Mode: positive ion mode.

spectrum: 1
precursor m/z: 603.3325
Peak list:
227.1257 [100.0] (C12H19O4+)
415.2290 [64.6] (C21H35O8+)
397.2191 [62.8] (C21H33O7+)
189.1107 [47.8] (C9H17O4+)
125.0951 [36.2] (C8H13O+)
171.1005 [29.4] (C9H15O3+)
228.1296 [19.8]
416.2334 [18.8]
585.3241 [16.4] (C30H49O11+ loss of H2O)
398.2226 [13.9]
END
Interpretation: Ion formula probably C30H51O12+. Eluted at 5.8 min.

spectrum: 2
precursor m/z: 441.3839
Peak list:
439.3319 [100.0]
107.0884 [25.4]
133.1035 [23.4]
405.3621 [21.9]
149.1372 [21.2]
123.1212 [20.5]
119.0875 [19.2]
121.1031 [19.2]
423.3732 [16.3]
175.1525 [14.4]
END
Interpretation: Neutral losses: H2O to 423.3732, 2 H2O to 405.3621. Small ions: 121.1031 C9H13+. Eluted at 8.3 min.

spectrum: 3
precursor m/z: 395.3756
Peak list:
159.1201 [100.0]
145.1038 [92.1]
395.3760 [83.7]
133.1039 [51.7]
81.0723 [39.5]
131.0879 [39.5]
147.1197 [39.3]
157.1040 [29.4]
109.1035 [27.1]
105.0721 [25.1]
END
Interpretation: Not annotated. Eluted at 9.3 min.

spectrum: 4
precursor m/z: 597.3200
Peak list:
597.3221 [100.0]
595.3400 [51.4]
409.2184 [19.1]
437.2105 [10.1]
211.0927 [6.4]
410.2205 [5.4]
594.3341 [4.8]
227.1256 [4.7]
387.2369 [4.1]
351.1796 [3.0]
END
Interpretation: Ion formula C29H50NaO11+; adduct and structure open. Eluted at 5.7 min.

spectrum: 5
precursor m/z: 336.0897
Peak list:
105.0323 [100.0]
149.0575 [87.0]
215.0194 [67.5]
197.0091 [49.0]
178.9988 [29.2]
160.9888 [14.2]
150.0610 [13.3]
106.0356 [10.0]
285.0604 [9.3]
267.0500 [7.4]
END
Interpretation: Probably not a sample metabolite as such: calcium adduct ion, CaC11H22NO8+. Estimated probability 0.53. Eluted at 6.0 min.

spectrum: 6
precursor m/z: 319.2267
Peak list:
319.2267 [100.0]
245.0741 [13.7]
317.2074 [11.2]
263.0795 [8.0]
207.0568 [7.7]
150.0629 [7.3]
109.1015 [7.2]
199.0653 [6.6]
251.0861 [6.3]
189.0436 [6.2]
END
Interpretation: Ion formula C18H32NaO3+; adduct and structure open. Another ion of the same compound would help confirm this. Eluted at 7.0 min.

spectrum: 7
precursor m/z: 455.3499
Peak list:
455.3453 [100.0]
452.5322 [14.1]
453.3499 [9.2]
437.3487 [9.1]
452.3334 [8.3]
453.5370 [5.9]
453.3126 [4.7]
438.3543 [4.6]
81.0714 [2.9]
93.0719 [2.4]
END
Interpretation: Small ions: 93.0719 C7H9+, 81.0714 C6H9+. Eluted at 8.4 min.

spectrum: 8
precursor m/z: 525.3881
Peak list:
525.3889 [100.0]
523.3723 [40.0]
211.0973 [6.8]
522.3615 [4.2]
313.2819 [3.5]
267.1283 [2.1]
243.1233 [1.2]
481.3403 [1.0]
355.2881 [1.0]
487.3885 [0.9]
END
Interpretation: Formula candidates: C29H53N2O6+ (score 0.09, explains 95%). Eluted at 8.5 min.

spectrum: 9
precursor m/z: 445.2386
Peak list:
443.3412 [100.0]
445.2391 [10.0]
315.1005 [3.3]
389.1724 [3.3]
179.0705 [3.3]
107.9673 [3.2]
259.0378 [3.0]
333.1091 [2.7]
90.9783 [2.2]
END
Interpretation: Ion formula probably C20H39NaO7P+. Much of the strong signal is not assigned to this ion. Eluted at 10.7 min.

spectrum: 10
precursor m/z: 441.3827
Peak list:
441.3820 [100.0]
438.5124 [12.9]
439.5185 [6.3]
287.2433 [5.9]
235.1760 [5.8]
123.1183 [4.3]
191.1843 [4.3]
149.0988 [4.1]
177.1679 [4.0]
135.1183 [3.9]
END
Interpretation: Small ions: 135.1183 C10H15+, 123.1183 C9H15+. Eluted at 9.0 min.

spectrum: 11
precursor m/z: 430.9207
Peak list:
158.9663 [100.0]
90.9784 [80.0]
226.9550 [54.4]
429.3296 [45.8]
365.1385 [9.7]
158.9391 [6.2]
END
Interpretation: Probably not a sample metabolite as such: salt cluster ion, C6H6O12Na7+. Estimated probability 0.84. Eluted at 10.1 min.

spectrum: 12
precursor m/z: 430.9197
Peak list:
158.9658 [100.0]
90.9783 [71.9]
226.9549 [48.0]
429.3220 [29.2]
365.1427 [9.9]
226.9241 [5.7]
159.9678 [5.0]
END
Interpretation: Probably not a sample metabolite as such: salt cluster ion, C6H6O12Na7+. Estimated probability 0.84. Eluted at 10.7 min.

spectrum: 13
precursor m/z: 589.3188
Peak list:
227.1266 [100.0] (C12H19O4+)
401.2155 [54.6] (C20H33O8+)
383.2055 [46.7] (C20H31O7+)
189.1109 [45.4] (C9H17O4+)
213.1108 [44.5] (C11H17O4+)
125.0956 [33.5] (C8H13O+)
171.1003 [30.2] (C9H15O3+)
415.2299 [28.1] (C21H35O8+)
397.2212 [27.2] (C21H33O7+)
571.3099 [18.1] (C29H47O11+ loss of H2O)
END
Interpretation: Ion formula probably C29H49O12+. Eluted at 5.6 min.

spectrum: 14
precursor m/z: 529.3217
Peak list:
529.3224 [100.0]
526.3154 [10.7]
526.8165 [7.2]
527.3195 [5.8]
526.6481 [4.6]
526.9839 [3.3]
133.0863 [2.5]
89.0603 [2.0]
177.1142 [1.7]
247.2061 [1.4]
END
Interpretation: Ion formula probably C26H51NaO7P+. Another ion of the same compound would help confirm this. Eluted at 7.0 min.

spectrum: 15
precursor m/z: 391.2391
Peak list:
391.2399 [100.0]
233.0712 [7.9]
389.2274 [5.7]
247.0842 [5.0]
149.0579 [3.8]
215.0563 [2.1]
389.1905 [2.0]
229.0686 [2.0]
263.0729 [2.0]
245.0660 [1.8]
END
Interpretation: No annotation. Eluted at 6.2 min.

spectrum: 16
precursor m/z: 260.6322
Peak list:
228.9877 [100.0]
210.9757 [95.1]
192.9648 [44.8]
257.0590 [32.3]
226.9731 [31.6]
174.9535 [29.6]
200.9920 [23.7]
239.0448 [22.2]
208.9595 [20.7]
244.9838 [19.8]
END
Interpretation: Reads as inorganic or metal-containing ion. Estimated probability 0.80. Eluted at 7.5 min.

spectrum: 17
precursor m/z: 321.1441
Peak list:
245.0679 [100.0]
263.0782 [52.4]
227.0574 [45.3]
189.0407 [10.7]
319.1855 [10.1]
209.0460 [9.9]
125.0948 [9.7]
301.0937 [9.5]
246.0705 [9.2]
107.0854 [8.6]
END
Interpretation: Formula candidates: C16H21N2O5+ (score 0.27, explains 77%). Eluted at 5.8 min.

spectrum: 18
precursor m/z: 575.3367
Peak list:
227.1256 [100.0] (C12H19O4+)
189.1106 [69.1] (C9H17O4+)
125.0953 [59.7] (C8H13O+)
387.2350 [59.3] (C20H35O7+)
245.1366 [48.1] (C12H21O5+)
171.1001 [47.6] (C9H15O3+)
369.2254 [45.2] (C20H33O6+)
415.2321 [36.2] (C21H35O8+)
573.3040 [33.9]
337.1023 [25.9]
END
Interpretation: Ion formula probably C29H51O11+. Eluted at 5.7 min.

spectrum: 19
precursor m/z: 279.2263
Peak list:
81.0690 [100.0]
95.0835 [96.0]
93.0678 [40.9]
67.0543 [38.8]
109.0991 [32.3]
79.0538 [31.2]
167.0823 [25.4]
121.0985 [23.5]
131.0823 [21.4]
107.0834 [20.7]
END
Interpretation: No confident match or formula. Eluted at 6.5 min.

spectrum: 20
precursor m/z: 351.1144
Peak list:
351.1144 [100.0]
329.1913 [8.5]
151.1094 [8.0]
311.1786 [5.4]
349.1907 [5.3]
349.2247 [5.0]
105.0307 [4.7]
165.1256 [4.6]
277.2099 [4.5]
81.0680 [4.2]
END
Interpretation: Unassigned. Eluted at 6.4 min.

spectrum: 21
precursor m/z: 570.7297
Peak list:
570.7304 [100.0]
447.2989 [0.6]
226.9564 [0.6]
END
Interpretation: Reads as inorganic or metal-containing ion. A better scan would help confirm this. Estimated probability 0.78. Eluted at 10.0 min.

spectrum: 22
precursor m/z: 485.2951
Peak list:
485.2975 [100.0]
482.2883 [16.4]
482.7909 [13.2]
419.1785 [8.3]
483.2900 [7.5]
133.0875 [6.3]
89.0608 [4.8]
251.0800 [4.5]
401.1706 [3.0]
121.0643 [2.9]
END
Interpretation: Small ions: 89.0608 C4H9O2+. Possible markers: 89.0608 (polyethylene glycol unit). Eluted at 7.1 min.

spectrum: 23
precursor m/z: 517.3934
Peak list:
233.1188 [100.0] (C14H17O3+)
517.3948 [35.1]
234.1226 [15.9]
235.1333 [12.3]
226.9554 [7.6]
90.9788 [7.0] (C3NaO2+)
515.3750 [5.4]
184.8940 [5.2]
END
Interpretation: Ion formula probably C30H54NaO5+. A better scan would help confirm this. Estimated probability 0.75. Eluted at 9.7 min.

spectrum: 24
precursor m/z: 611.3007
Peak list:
611.3022 [100.0] (C29H48NaO12+ precursor)
423.1958 [17.9] (C20H32NaO8+)
437.2124 [10.2]
609.3217 [5.8]
211.0929 [5.1] (C9H16NaO4+)
424.1990 [4.9]
227.1270 [3.9]
197.0777 [2.8] (C8H14NaO4+)
438.2164 [2.6]
213.1113 [2.0]
END
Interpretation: Ion formula probably C29H48NaO12+. Eluted at 5.6 min.

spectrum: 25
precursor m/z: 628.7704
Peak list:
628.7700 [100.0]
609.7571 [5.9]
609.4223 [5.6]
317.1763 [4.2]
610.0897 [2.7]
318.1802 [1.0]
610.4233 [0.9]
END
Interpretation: Reads as inorganic or metal-containing ion. A better scan would help confirm this. Estimated probability 0.54. Eluted at 10.6 min.

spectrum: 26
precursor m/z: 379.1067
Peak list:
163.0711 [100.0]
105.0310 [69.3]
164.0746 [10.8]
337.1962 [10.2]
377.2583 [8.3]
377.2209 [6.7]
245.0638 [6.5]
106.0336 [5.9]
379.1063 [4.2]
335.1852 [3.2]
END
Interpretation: Formula candidates: C16H19N4O5S+ (score 0.13, explains 64%). Eluted at 6.6 min.

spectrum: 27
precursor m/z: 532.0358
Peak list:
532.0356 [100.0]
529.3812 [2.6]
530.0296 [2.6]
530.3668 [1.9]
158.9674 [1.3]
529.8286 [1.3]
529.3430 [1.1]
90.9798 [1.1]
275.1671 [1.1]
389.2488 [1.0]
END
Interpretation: Reads as inorganic or metal-containing ion. A better scan would help confirm this. Estimated probability 0.72. Eluted at 9.6 min.

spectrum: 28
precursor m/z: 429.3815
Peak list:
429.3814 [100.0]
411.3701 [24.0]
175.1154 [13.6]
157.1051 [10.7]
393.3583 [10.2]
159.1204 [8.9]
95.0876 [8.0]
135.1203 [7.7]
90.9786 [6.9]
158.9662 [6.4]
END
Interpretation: Neutral losses: H2O to 411.3701, 2 H2O to 393.3583. Eluted at 9.4 min.

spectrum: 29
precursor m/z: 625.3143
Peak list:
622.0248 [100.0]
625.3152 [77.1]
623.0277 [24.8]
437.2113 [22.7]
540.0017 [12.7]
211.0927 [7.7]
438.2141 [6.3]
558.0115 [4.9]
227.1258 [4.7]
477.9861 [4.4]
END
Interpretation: Ion formula probably C30H50NaO12+. A better scan would help confirm this. Much of the strong signal is not assigned to this ion. Eluted at 5.8 min.

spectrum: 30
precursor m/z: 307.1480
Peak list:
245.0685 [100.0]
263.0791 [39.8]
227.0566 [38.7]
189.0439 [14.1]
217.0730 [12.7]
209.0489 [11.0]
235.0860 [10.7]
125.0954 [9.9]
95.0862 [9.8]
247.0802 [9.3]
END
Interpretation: Small ions: 95.0862 C7H11+. Eluted at 5.7 min.

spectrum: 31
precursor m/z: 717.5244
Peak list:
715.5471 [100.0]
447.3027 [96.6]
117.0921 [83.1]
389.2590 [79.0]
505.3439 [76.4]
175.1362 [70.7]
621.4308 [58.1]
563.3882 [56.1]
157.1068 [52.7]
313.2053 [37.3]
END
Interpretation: No confident match or formula. Eluted at 9.2 min.

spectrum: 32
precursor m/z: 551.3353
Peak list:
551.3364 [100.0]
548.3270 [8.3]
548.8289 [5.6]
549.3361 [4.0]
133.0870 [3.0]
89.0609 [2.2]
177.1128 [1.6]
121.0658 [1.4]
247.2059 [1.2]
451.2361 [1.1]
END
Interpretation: Small ions: 89.0609 C4H9O2+. Possible markers: 89.0609 (polyethylene glycol unit). Eluted at 7.0 min.

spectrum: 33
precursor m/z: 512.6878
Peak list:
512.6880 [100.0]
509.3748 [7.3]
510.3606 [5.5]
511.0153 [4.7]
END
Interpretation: Reads as inorganic or metal-containing ion. A better scan would help confirm this. Estimated probability 0.75. Eluted at 9.5 min.

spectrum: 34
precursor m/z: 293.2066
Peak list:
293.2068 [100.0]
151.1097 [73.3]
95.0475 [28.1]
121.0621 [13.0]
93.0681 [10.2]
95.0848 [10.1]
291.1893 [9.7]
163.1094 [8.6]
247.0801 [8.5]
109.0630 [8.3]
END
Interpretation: Formula candidates: C13H29N2O5+ (score 0.80, explains 87%). The first would be C13H28N2O5 as [M+H]+. If C13H29N2O5+: fragments: 163.1094 C6H15N2O3+, 151.1097 C5H15N2O3+, 121.0621 C3H9N2O3+, 109.0630 C7H9O+, 95.0848 C7H11+, 95.0475 C6H7O+, 93.0681 C7H9+. Eluted at 6.2 min.

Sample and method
Mass spectrometer: impact
Method: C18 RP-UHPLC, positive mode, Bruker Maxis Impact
Run type: blank
Study: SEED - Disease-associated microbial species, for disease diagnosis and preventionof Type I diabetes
